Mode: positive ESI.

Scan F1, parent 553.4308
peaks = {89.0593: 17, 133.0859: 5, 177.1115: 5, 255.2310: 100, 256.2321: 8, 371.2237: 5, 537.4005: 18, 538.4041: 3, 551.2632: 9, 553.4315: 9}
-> Likely formula C29H60O9 ([M+H]+, ion C29H61O9+). Likely class: Organooxygen compounds. Confidence 0.73. It comes off at 6.9 min.
Candidates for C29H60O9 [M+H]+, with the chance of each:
  CCCCCCCCCCCCCOCCOCCOCCOCCOCCOCCOCCOCCO (0.42)
  none of these (0.58)

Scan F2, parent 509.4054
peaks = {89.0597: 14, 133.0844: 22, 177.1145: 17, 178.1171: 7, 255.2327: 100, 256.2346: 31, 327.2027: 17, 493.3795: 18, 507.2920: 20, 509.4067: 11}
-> Ion formula probably C27H57O8+. A better scan would help confirm this. Confidence 0.79. It comes off at 6.9 min.
Candidates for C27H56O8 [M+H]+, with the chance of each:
  CCCCCCCCCCCCCOCCOCCOCCOCCOCCOCCOCCO (0.05)
  CCCCCCCC(CCCCC)OCCOCCOCCOCCOCCOCCOCCO (0.03)
  CCCCC(CCCC)(CCCC)OCCOCCOCCOCCOCCOCCOCCO (0.03)
  CC(C)CCCCCCCCCCOCCOCCOCCOCCOCCOCCOCCO (0.03)
  CCCCCCCCC(CCCC)OCCOCCOCCOCCOCCOCCOCCO (0.03)
  none of these (0.83)

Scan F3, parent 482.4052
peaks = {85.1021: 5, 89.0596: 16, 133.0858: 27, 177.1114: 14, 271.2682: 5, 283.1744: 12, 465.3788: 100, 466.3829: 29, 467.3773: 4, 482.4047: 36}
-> Losses from the precursor: NH3 to 465.3788. Likely formula C25H52O7 ([M+NH4]+, ion C25H56NO7+). Likely class: Organooxygen compounds. Confidence 0.89. It comes off at 6.9 min.
Candidates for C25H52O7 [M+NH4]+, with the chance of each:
  CCCCCCCCCCCCCOCCOCCOCCOCCOCCOCCO (0.33)
  CC(C)CCCCCCCCCCOCCOCCOCCOCCOCCOCCO (0.15)
  none of these (0.52)

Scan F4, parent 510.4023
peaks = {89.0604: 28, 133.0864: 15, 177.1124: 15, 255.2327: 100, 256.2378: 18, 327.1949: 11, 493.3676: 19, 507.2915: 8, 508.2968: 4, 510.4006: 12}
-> Likely formula C26H52O8 ([M+NH4]+, ion C26H56NO8+). A better scan would help confirm this. Confidence 0.78. It comes off at 6.9 min.
Candidates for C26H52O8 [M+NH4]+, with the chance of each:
  CCCCCCCCCCCCCC(=O)OCCOCCOCCOCCOCCOCCO (0.42)
  none of these (0.58)

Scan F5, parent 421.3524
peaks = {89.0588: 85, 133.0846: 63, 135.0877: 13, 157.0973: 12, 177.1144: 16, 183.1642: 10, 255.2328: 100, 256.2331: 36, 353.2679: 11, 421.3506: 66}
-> Composition C23H49O6+; not identified further. A better scan would help confirm this. It comes off at 7.0 min.

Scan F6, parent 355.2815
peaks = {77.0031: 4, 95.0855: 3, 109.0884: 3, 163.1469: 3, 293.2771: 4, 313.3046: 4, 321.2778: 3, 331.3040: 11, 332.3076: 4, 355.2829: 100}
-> Low-mass fragments fit 95.0855 C7H11+. It comes off at 7.0 min.

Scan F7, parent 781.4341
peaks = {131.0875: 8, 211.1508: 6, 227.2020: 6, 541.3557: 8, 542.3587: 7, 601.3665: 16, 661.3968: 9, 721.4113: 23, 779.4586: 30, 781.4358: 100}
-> Losses from the precursor: C2H4O2 to 721.4113, C6H12O6 to 601.3665. Ion formula probably C39H66NaO14+. A better scan would help confirm this. It comes off at 7.0 min.

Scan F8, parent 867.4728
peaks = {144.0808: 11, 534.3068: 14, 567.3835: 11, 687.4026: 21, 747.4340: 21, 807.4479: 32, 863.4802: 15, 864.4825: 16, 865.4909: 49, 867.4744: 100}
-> Losses from the precursor: C2H4O2 to 807.4479. Low-mass fragments fit 144.0808 C10H10N+. It comes off at 7.0 min.

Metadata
Sample origin: Homo sapiens
MS platform: maXis
Preparation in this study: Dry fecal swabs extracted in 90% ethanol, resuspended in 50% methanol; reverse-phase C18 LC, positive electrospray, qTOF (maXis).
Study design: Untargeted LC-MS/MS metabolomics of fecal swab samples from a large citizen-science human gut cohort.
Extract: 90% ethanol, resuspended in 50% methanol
Material: feces
Dataset: AmericanGut3K dataset
Accession: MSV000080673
